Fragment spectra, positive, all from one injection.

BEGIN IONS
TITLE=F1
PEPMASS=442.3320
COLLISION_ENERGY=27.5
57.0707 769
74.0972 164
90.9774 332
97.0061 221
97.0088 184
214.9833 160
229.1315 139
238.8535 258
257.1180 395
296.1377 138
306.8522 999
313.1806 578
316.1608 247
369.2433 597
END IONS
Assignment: Ion formula probably C28H44NO3+. A better scan would help confirm this. The spectrum may be mixed. Retention time: 402 s.

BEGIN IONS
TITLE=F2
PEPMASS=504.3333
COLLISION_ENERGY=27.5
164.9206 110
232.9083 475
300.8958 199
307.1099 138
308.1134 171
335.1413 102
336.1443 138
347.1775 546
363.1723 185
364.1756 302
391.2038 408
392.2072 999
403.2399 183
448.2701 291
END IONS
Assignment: Ion formula C30H48O4P+; adduct and structure open. What was isolated is the M+1 isotope of that ion. The spectrum may be mixed. Retention time: 398 s.

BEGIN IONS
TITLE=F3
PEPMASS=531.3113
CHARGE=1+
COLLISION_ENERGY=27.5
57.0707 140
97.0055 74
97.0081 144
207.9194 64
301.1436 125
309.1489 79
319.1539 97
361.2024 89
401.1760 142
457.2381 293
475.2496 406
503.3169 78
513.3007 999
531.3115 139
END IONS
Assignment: Mass differences fit H2O to 513.3007, C4H8 to 475.2496. Ranked ion formulas (unconfirmed): C34H43O5+ 0.94. Assuming C34H43O5+: assigned ions: 513.3007 C34H41O4+, 503.3169 C33H43O4+, 475.2496 C30H35O5+, 457.2381 C30H33O4+, 401.1760 C26H25O4+, 361.2024 C21H29O5+, 319.1539 C18H23O5+, 309.1489 C20H21O3+, 301.1436 C18H21O4+, 57.0707 C4H9+. Retention time: 394 s.

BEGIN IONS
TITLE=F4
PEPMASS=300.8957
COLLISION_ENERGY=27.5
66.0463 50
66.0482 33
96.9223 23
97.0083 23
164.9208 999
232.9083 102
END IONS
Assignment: Likely inorganic or metal-containing ion. (p = 0.80) The spectrum may be mixed. Retention time: 412 s.

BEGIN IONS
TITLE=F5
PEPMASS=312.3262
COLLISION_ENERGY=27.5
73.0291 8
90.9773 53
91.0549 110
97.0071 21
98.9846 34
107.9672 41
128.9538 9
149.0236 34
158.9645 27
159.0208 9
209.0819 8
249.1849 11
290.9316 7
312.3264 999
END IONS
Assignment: Ion formula probably C20H42NO+. A better scan would help confirm this. Retention time: 409 s.

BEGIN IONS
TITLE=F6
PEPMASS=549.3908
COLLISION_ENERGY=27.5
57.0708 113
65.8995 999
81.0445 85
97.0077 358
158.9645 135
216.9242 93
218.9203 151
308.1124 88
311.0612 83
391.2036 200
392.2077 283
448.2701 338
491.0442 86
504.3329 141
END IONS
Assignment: Mass differences fit C2H7N to 504.3329. Small ions: 81.0445 C4H5N2+. Retention time: 404 s.

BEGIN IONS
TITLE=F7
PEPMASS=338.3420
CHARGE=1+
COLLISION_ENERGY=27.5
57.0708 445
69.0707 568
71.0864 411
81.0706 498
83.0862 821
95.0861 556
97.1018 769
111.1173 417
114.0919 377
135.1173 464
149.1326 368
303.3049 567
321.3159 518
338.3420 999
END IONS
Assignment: Tentatively the lipid FA 22:1 amide (C22H43NO, [M+H]+). (p = 0.57). Retention time: 414 s.
Assigned peaks: 338.3420: precursor; 321.3159: C22H41O+ (loss of NH3); 303.3049: C22H39+ (loss of H2O + NH3); 149.1326: C11H17+; 135.1173: C10H15+; 114.0919: C6H12NO+; 111.1173: C8H15+; 97.1018: C7H13+; 95.0861: C7H11+; 83.0862: C6H11+; 81.0706: C6H9+; 71.0864: C5H11+; 69.0707: C5H9+; 57.0708: C4H9+

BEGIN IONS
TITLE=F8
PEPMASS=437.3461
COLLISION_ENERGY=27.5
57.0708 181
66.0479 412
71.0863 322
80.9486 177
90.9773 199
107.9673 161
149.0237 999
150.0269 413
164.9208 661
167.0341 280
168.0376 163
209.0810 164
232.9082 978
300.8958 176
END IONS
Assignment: Ion formula C26H46NO4+; adduct and structure open. What was isolated is the M+1 isotope of that ion. Retention time: 400 s.

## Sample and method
Sample origin: Homo sapiens
Mass spectrometer: Thermo Q Exactive Orbitrap
Run details: material: Adipocyte spheroids; strain: TERT-hWA; extract: ACN phase; time: day 12; method: ACN phase; reversed phase C18; positive mode; treatment: adipogenic differentiation cocktail
Project: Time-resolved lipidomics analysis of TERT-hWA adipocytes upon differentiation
